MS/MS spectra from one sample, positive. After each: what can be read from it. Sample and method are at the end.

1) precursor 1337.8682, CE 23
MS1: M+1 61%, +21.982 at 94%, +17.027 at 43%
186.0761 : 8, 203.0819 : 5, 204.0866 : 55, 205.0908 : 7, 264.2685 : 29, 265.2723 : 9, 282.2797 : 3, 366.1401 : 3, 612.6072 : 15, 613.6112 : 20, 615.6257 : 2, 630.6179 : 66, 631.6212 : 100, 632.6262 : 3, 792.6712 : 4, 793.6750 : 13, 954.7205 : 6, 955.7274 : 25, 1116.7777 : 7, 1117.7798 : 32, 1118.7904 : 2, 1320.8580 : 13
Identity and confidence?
Composition C68H125N2O23+; not identified further. Some main peaks are unassigned, so the spectrum may be mixed. It comes off at 453 s.

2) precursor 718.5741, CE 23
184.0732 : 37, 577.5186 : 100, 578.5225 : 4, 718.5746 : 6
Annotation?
Ion C40H81NO7P+, likely [M+H]+ of C40H80NO7P; structure open. The spectrum may be mixed. It comes off at 453 s.
Peak formulas, by exact mass: m/z 184.0732 C5H15NO4P+; m/z 577.5186 C37H69O4+; m/z 718.5746 precursor

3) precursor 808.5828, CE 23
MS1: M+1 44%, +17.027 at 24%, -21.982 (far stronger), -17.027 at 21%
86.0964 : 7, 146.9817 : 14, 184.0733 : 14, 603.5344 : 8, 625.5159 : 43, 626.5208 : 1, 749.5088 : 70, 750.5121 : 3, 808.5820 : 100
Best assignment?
Composition C44H84NNaO8P+; not identified further. Class: Glycerophospholipids. It comes off at 455 s.
Peak formulas, by exact mass: m/z 86.0964 C5H12N+; m/z 146.9817 C2H5NaO4P+; m/z 603.5344 C39H71O4+; m/z 749.5088 C41H75NaO8P+; m/z 808.5820 precursor

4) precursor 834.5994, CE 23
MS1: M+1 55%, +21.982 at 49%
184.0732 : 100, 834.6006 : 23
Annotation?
Ion C48H85NO8P+, likely [M+H]+ of C48H84NO8P; structure open. Class: Glycerophospholipids. It comes off at 455 s.
Peak formulas, by exact mass: m/z 184.0732 C5H15NO4P+; m/z 834.6006 precursor

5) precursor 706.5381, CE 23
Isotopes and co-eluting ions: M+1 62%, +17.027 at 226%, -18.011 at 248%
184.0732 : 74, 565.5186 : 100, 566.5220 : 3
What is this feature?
Ion formula probably C38H77NO8P+. Class: Glycerophospholipids. This scan alone may not settle the call. It comes off at 455 s.
Peak formulas, by exact mass: m/z 184.0732 C5H15NO4P+; m/z 565.5186 C36H69O4+

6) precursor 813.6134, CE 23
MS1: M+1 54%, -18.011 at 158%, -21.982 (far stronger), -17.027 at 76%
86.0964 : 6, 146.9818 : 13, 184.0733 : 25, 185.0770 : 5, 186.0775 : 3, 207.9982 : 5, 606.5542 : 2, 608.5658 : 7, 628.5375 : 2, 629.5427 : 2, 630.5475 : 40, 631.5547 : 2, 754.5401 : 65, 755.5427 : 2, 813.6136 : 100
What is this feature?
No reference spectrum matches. No confident formula. Precursor loses C3H9N to 754.5401. It comes off at 456 s.

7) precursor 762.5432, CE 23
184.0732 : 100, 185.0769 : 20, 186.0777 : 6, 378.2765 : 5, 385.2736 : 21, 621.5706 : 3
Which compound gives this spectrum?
Ion formula probably C44H77NO7P+. Class: Glycerophospholipids. The spectrum may be mixed. It comes off at 456 s.
Peak formulas, by exact mass: m/z 184.0732 C5H15NO4P+; m/z 378.2765 C19H41NO4P+; m/z 385.2736 C25H37O3+

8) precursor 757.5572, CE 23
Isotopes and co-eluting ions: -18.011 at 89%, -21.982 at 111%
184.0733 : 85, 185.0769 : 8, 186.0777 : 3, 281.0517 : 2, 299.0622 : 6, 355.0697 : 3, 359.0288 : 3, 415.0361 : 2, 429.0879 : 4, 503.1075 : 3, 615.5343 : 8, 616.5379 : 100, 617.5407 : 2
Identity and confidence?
Composition C42H79NO8P+; not identified further. The selected precursor is its M+1 isotope peak. It comes off at 456 s.

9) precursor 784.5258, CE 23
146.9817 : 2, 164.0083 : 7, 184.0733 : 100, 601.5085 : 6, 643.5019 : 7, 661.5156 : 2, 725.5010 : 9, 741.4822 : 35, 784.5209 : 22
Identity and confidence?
Ion formula probably C44H76NNaO7P+. The spectrum may be mixed. It comes off at 458 s.
Peak formulas, by exact mass: m/z 164.0083 C2H8NNaO4P+; m/z 741.4822 C42H71NaO7P+; m/z 784.5209 precursor

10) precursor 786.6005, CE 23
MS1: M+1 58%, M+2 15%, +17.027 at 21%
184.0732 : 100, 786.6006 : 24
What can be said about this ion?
Composition C44H85NO8P+; not identified further. Class: Glycerophospholipids. This scan alone may not settle the call. It comes off at 460 s.
Peak formulas, by exact mass: m/z 184.0732 C5H15NO4P+; m/z 786.6006 precursor

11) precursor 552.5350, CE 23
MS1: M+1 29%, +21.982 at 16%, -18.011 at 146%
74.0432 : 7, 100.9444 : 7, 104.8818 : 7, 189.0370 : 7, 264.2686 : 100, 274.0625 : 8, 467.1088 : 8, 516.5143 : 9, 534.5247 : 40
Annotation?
Probably Cer 35:1;O2, C35H69NO3, as [M+H]+. It comes off at 461 s.
Peak formulas, by exact mass: m/z 264.2686 C18H34N+; m/z 516.5143 C35H66NO+; m/z 534.5247 C35H68NO2+

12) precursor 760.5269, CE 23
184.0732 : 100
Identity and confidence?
Ion formula probably C42H76NNaO7P+. Class: Glycerophospholipids. This ion alone may not settle the call. It comes off at 461 s.

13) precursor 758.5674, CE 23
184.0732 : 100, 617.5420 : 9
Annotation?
Ion formula probably C42H81NO8P+. The spectrum may be mixed. It comes off at 463 s.
Peak formulas, by exact mass: m/z 184.0732 C5H15NO4P+

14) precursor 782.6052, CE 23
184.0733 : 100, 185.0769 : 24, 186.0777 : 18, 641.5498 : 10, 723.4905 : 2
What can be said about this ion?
Ion formula probably C45H85NO7P+. The spectrum may be mixed. It comes off at 463 s.
Peak formulas, by exact mass: m/z 184.0733 C5H15NO4P+; m/z 641.5498 C42H73O4+

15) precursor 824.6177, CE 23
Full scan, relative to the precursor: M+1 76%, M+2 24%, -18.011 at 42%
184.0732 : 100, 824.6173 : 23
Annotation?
Ion C47H87NO8P+, likely [M+H]+ of C47H86NO8P; structure open. Class: Glycerophospholipids. This scan alone may not settle the call. It comes off at 463 s.
Peak formulas, by exact mass: m/z 184.0732 C5H15NO4P+; m/z 824.6173 precursor

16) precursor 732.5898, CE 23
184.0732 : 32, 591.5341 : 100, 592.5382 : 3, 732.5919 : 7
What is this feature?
Probably PC O-33:1, C41H82NO7P, as [M+H]+. The spectrum may be mixed. It comes off at 464 s.
Peak formulas, by exact mass: m/z 184.0732 C5H15NO4P+; m/z 591.5341 C38H71O4+; m/z 732.5919 precursor

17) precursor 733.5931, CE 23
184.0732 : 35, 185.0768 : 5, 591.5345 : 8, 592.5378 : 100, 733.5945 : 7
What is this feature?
Ion formula probably C41H83NO7P+. The selected precursor is its M+1 isotope peak. The spectrum may be mixed. It comes off at 464 s.

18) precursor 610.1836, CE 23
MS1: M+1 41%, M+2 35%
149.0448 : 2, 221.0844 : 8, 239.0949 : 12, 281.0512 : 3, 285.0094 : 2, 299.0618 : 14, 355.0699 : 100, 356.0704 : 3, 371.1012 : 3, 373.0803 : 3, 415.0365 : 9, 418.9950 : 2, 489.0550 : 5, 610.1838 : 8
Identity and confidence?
Reads as siloxane background ion. It comes off at 465 s.

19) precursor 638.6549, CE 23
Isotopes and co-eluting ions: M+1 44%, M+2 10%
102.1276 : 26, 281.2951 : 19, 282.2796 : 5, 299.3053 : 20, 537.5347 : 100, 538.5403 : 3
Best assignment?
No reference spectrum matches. Tentative formulas, best first: C40H84N3O2+ 0.42. It comes off at 465 s.

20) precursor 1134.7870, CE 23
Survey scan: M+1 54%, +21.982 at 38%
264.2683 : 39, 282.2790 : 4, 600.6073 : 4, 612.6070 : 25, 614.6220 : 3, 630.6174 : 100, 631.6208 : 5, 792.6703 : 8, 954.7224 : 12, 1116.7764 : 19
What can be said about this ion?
Ion C60H112NO18+, likely [M+H]+ of C60H111NO18; structure open. Class: Sphingolipids. It comes off at 466 s.
Candidates for C60H111NO18 [M+H]+, with the chance of each: CCCCCCCCC=CCCCCCCCCCCCCCC(=O)NC(COC1OC(CO)C(OC2OC(CO)C(OC3OC(CO)C(O)C(O)C3O)C(O)C2O)C(O)C1O)C(O)C=CCCCCCCCCCCCCC 0.30; iGb3Cer d18:1/24:1, CCCCCCCCC=CCCCCCCCCCCCCCC(=O)NC(COC1OC(CO)C(OC2OC(CO)C(O)C(OC3OC(CO)C(O)C(O)C3O)C2O)C(O)C1O)C(O)C=CCCCCCCCCCCCCC 0.12; not listed 0.58
Peak formulas, by exact mass: m/z 264.2683 C18H34N+; m/z 630.6174 C42H80NO2+; m/z 792.6703 C48H90NO7+; m/z 954.7224 C54H100NO12+; m/z 1116.7764 C60H110NO17+

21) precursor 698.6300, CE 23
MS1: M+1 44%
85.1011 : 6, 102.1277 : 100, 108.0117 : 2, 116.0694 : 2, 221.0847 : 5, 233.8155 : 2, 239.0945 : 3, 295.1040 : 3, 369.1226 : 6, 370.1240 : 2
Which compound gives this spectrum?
Ion formula probably C42H84NO6+. This scan alone may not settle the call. It comes off at 466 s.
Peak formulas, by exact mass: m/z 85.1011 C6H13+; m/z 102.1277 C6H16N+

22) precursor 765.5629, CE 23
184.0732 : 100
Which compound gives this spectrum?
Composition C44H79NO7P+; not identified further. Class: Glycerophospholipids. The selected precursor is its M+1 isotope peak. The spectrum may be mixed. It comes off at 468 s.

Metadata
Organism or sample type: Homo sapiens
Instrument: Thermo Orbitrap Exploris 240
Time: 72 hours post infection
Strain: HFF-hTERT fibroblasts
Material: cultured fibroblast cells
Treatment: HCMV infection (TB40/E-GFP)
Sample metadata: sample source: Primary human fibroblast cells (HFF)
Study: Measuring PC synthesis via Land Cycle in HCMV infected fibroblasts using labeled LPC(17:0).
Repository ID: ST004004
